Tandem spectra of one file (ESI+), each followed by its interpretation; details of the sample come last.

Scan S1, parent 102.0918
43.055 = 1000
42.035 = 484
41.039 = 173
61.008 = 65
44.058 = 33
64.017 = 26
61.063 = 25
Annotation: Ion formula probably C5H12NO+. Confidence 0.87. Observed at 13.0 min.
Peak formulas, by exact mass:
  41.039 C3H5+ (C2H7NO lost)
  42.035 C2H4N+ (C3H8O lost)
  43.055 C3H7+ (C2H5NO lost)

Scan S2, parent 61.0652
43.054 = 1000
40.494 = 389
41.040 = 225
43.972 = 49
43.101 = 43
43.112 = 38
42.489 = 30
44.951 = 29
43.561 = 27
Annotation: Ion formula probably C3H9O+. Confidence 0.55. Observed at 13.0 min.
Peak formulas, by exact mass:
  43.054 C3H7+ (H2O lost)
Possible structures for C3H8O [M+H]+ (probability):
  propan-2-ol, CC(C)O 0.26
  not listed 0.74

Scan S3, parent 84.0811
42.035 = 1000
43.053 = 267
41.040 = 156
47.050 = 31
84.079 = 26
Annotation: C5H10N+; most likely C5H9N as [M+H]+. No structure assigned. Likely class: Organonitrogen compounds. Confidence 0.88. Observed at 13.5 min.
Peak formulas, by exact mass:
  41.040 C3H5+ (C2H5N lost)
  42.035 C2H4N+ (C3H6 lost)
  43.053 C3H7+ (C2H3N lost)
Possible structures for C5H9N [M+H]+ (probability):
  Isovaleronitrile, CC(C)CC#N 0.21
  not listed 0.79

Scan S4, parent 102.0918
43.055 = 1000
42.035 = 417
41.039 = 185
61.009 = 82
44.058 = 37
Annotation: Ion formula probably C5H12NO+. Confidence 0.87. Observed at 14.0 min.
Peak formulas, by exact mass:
  41.039 C3H5+ (C2H7NO lost)
  42.035 C2H4N+ (C3H8O lost)
  43.055 C3H7+ (C2H5NO lost)

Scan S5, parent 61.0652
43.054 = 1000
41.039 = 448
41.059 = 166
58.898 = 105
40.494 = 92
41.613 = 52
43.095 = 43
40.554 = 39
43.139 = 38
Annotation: C3H9O+; most likely C3H8O as [M+H]+. No structure assigned. A better scan would help confirm this. Confidence 0.72. Observed at 14.3 min.
Peak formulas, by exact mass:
  43.054 C3H7+ (H2O lost)
Possible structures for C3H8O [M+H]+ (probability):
  Methoxyethane, CCOC 0.28
  propan-2-ol, CC(C)O 0.12
  1-propanol, CCCO 0.05
  not listed 0.55

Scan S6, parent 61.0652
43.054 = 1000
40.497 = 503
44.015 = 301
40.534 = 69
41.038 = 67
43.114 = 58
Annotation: Ion formula probably C3H9O+. A better scan would help confirm this. Confidence 0.75. Observed at 14.5 min.
Peak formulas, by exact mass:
  43.054 C3H7+ (H2O lost)
Possible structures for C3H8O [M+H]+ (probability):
  propan-2-ol, CC(C)O 0.19
  Methoxyethane, CCOC 0.03
  not listed 0.78

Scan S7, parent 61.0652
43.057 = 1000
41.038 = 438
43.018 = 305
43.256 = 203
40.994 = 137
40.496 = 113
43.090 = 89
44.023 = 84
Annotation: Ion formula probably C3H9O+. A better scan would help confirm this. Observed at 15.5 min.

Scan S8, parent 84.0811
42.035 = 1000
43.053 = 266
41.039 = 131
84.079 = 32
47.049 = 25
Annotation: C5H10N+; most likely C5H9N as [M+H]+. No structure assigned. Confidence 0.88. Observed at 16.5 min.
Peak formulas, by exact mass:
  41.039 C3H5+ (C2H5N lost)
  42.035 C2H4N+ (C3H6 lost)
  43.053 C3H7+ (C2H3N lost)
Possible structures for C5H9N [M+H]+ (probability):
  Isovaleronitrile, CC(C)CC#N 0.21
  not listed 0.79

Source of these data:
Species: Fraxinus excelsior
Mass spectrometer: 6520 Q-TOF LC/MS (Agilent)
Genotype: tree genotype D
Health: low susceptibility to ash dieback (tolerant)
Material: leaf
Extract: 80% methanol
Data set: MetaboLights MTBLS372 - GNPS Metabolomic profiling of Fraxinus excelsior genotypes tolerant or susceptible to ash dieback disease reveals changes in iridoid glycosides
